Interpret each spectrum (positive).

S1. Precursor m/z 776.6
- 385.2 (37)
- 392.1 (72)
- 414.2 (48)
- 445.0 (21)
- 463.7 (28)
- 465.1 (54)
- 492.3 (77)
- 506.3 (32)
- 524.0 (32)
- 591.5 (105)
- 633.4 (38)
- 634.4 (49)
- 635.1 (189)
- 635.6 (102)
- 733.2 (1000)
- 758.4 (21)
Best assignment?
Best ion formula, uncertain: C43H87NO8P+. Observed at 1912 s.

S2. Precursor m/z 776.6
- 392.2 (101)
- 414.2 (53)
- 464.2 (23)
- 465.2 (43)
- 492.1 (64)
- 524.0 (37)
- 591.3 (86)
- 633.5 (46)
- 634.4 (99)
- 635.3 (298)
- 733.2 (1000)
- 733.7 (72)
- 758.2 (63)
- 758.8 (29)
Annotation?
Best ion formula, uncertain: C43H87NO8P+. This scan alone may not settle the call. Observed at 1918 s.

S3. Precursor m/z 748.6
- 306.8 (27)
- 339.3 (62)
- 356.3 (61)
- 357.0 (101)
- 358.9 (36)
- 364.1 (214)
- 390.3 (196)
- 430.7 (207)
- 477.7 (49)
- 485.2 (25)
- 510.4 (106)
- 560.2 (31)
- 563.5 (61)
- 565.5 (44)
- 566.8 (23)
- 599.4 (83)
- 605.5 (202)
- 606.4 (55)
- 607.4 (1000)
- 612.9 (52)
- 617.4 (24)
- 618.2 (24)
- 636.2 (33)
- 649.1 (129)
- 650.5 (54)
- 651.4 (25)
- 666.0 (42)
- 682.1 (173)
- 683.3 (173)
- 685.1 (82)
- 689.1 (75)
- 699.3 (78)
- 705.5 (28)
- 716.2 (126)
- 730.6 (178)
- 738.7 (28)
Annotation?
Best ion formula, uncertain: C42H87NO7P+. This scan alone may not settle the call. Observed at 2103 s.

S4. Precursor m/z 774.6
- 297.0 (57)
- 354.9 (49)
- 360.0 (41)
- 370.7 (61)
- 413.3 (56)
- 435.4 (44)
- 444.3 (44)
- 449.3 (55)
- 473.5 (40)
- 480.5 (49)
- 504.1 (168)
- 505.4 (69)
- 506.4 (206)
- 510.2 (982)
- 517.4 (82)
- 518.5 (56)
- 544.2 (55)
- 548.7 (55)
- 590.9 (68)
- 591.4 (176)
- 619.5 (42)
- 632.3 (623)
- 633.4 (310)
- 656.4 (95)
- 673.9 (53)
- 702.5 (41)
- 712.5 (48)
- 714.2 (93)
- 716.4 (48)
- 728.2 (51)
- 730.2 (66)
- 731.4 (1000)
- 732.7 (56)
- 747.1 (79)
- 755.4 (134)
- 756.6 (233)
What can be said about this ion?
Best ion formula, uncertain: C44H89NO7P+. Observed at 2036 s.

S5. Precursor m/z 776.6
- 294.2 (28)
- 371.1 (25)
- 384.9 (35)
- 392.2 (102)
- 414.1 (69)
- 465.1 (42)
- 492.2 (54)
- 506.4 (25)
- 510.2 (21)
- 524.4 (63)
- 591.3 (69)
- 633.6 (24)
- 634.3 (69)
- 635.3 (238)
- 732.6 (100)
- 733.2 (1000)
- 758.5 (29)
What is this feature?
Best ion formula, uncertain: C43H87NO8P+. This scan alone may not settle the call. Observed at 1910 s.

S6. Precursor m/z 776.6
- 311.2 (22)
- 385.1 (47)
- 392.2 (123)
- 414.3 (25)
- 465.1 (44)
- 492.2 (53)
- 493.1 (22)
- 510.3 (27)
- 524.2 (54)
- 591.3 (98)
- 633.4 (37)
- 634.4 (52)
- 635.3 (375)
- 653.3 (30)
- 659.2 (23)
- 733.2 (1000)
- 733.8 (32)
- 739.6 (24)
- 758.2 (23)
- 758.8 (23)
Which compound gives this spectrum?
Best ion formula, uncertain: C43H87NO8P+. This scan alone may not settle the call. Observed at 1916 s.

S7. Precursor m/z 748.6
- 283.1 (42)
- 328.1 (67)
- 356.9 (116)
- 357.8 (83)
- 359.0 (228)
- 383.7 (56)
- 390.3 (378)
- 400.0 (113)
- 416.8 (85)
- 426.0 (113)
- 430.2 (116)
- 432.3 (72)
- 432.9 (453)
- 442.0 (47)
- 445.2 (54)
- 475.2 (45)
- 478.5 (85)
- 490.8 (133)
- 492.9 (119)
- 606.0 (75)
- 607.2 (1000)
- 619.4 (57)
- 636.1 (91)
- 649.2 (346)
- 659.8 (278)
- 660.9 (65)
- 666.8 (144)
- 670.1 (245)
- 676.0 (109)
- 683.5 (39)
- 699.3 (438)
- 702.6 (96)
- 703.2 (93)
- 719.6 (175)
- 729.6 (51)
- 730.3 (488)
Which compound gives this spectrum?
Best ion formula, uncertain: C42H87NO7P+. This scan alone may not settle the call. Observed at 2107 s.

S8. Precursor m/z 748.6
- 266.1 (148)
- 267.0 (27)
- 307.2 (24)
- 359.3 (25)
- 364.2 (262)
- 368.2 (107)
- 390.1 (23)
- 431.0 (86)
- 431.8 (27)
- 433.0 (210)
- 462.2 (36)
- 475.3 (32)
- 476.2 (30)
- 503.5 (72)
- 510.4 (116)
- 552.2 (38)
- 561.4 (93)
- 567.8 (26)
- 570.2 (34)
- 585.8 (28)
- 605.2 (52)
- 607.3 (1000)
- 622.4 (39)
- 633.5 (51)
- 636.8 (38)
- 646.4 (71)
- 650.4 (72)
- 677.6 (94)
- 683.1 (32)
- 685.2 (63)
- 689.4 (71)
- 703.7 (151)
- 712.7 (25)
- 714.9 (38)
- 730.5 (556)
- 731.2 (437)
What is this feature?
Best ion formula, uncertain: C42H87NO7P+. This scan alone may not settle the call. Observed at 2098 s.

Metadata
Sample origin: Homo sapiens
Preparation in this study: Lipid extraction from cultured fibroblasts; lipidomics by LC-MS.
Sample metadata: treatment: mock infection; material: fibroblast cells
Study: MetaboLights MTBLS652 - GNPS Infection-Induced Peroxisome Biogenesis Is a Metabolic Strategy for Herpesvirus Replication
Keywords: GNPS Metabolomics MetaboLights
Accession: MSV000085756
